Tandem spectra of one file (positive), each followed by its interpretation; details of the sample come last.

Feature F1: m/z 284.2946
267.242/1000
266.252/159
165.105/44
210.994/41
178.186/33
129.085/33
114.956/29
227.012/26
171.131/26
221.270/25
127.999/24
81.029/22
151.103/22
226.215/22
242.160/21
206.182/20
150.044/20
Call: Tentative composition C18H38NO+. Some main peaks are unassigned, so the spectrum may be mixed. Elutes at 36.6 min.

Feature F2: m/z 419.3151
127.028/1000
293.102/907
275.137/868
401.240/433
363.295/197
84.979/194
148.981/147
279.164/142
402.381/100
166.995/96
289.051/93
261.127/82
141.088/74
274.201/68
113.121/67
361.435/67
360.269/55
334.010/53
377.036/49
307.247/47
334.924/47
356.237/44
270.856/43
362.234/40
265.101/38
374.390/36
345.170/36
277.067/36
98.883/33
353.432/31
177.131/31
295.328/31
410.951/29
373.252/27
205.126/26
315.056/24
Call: Tentative composition C26H43O4+. Some main peaks are unassigned, so the spectrum may be mixed. Elutes at 36.6 min.

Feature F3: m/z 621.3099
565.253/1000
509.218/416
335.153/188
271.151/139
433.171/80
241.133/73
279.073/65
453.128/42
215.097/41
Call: The ion is C33H51O7P2+. A better scan would help confirm this. Elutes at 36.7 min.

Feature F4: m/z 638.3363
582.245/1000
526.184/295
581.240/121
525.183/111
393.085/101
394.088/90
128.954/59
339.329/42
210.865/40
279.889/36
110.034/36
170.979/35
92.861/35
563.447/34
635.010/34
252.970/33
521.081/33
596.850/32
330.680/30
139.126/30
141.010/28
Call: Tentative composition C33H54NO7P2+. This ion alone may not settle the call. Some main peaks are unassigned, so the spectrum may be mixed. Elutes at 36.7 min.

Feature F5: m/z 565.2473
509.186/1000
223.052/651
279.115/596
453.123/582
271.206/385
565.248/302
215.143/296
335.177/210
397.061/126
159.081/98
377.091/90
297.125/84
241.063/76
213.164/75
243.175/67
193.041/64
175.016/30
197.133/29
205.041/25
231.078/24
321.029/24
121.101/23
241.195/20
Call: Tentative composition C29H43O7P2+. Elutes at 36.8 min.
Peak assignments: 159.081 C11H11O+ | 213.164 C16H21+ | 215.143 C15H19O+ | 223.052 C11H12O3P+ | 241.063 C11H14O4P+ | 243.175 C17H23O+ | 271.206 C19H27O+ | 279.115 C15H20O3P+ | 297.125 C15H22O4P+ | 335.177 C19H28O3P+ | 377.091 C15H23O7P2+ | 397.061 C17H19O7P2+ | 453.123 C21H27O7P2+ | 509.186 C25H35O7P2+ | 565.248 C29H43O7P2+ precursor

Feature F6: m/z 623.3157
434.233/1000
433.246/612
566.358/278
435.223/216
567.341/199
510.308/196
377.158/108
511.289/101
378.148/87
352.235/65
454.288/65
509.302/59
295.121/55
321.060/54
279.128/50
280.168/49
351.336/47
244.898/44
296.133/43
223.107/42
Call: Tentative composition C33H51O7P2+. What was isolated is the M+2 isotope of that ion. Elutes at 36.8 min.

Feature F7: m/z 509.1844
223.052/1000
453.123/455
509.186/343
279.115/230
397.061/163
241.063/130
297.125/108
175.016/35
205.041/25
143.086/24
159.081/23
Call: Likely metal adduct ion. Elutes at 36.8 min.

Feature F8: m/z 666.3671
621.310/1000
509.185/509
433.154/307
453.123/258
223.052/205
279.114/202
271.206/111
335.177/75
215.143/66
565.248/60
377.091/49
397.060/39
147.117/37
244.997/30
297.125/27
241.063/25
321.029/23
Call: Losses from the precursor: C2H7N to 621.310. Tentative formulas, best first: C35H58NO7P2+ (score 0.38, explains 100%). Elutes at 36.8 min.

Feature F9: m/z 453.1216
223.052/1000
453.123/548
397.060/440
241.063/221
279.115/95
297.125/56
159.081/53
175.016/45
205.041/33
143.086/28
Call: Losses from the precursor: C4H8 to 397.060. Tentative formulas, best first: C21H27O7P2+ (score 0.34, explains 100%). Elutes at 37.0 min.

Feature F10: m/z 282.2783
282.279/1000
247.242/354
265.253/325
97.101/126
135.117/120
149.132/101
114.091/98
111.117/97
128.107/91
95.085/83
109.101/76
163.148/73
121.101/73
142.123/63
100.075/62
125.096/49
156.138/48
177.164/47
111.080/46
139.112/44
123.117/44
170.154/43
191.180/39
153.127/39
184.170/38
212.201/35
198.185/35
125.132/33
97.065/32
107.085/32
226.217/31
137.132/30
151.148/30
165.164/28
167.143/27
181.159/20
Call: Tentatively the lipid FA 18:1 amide (C18H35NO, [M+H]+). Elutes at 37.2 min.
Peak assignments: 95.085 C7H11+ | 97.065 C6H9O+ | 97.101 C7H13+ | 100.075 C5H10NO+ | 107.085 C8H11+ | 109.101 C8H13+ | 111.080 C7H11O+ | 111.117 C8H15+ | 114.091 C6H12NO+ | 121.101 C9H13+ | 123.117 C9H15+ | 125.096 C8H13O+ | 125.132 C9H17+ | 128.107 C7H14NO+ | 135.117 C10H15+ | 137.132 C10H17+ | 139.112 C9H15O+ | 142.123 C8H16NO+ | 149.132 C11H17+ | 151.148 C11H19+ | 153.127 C10H17O+ | 156.138 C9H18NO+ | 165.164 C12H21+ | 167.143 C11H19O+ | 170.154 C10H20NO+ | 181.159 C12H21O+ | 184.170 C11H22NO+ | 198.185 C12H24NO+ | 212.201 C13H26NO+ | 226.217 C14H28NO+ | 247.242 C18H31+ | 265.253 C18H33O+ | 282.279 C18H36NO+ precursor

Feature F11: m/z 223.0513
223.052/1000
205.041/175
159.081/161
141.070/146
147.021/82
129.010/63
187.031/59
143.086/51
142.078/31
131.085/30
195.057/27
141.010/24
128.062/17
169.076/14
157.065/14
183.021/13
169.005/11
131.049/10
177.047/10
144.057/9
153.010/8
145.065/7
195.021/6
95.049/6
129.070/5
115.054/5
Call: Tentative composition C12H12ClO2+. This spectrum alone may not be enough to confirm it. Elutes at 37.3 min.
Peak assignments: 129.010 C6H6ClO+ | 131.049 C9H7O+ | 131.085 C10H11+ | 141.010 C7H6ClO+ | 141.070 C11H9+ | 142.078 C11H10+• | 143.086 C11H11+ | 145.065 C10H9O+ | 147.021 C6H8ClO2+ | 153.010 C8H6ClO+ | 157.065 C11H9O+ | 159.081 C11H11O+ | 169.005 C8H6ClO2+ | 177.047 C11H10Cl+ | 183.021 C9H8ClO2+ | 187.031 C12H8Cl+ | 195.057 C11H12ClO+ | 205.041 C12H10ClO+ | 223.052 C12H12ClO2+ precursor

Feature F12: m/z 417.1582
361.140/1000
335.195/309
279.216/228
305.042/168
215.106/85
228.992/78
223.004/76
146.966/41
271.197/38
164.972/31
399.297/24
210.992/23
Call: Tentative composition C19H31O6P2+. A better scan would help confirm this. Some main peaks are unassigned, so the spectrum may be mixed. Elutes at 37.4 min.

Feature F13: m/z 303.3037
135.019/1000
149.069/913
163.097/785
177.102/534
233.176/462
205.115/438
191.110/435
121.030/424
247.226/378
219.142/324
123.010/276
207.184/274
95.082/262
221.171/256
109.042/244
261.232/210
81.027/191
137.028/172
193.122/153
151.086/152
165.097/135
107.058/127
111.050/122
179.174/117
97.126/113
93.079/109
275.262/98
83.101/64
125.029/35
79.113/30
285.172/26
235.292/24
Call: The ion is C22H39+. A better scan would help confirm this. Some main peaks are unassigned, so the spectrum may be mixed. Elutes at 37.5 min.

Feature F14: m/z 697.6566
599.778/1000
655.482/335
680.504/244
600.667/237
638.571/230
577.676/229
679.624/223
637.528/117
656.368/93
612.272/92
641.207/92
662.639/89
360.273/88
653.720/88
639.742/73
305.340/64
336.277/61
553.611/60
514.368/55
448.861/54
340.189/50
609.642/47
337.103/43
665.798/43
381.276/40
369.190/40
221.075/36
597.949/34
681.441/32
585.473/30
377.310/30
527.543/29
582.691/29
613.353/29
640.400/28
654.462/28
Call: Tentative composition C44H86N2NaO2+. This ion alone may not settle the call. Some main peaks are unassigned, so the spectrum may be mixed. Elutes at 37.6 min.

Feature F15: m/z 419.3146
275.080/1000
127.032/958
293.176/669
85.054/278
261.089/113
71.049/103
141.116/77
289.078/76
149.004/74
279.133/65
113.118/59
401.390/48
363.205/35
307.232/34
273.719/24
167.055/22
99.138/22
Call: The ion is C26H43O4+. A better scan would help confirm this. Some main peaks are unassigned, so the spectrum may be mixed. Elutes at 37.6 min.

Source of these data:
Source: Homo sapiens
MS platform: LTQ Orbitrap Velos
Study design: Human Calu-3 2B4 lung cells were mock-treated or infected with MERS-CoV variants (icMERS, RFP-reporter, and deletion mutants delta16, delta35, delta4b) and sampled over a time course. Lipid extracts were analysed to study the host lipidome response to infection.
Material: Calu-3 2B4 cells
Time: 18 hours
Method: lipidomics, positive mode
Treatment: MERS-CoV delta4b mutant infection
Study: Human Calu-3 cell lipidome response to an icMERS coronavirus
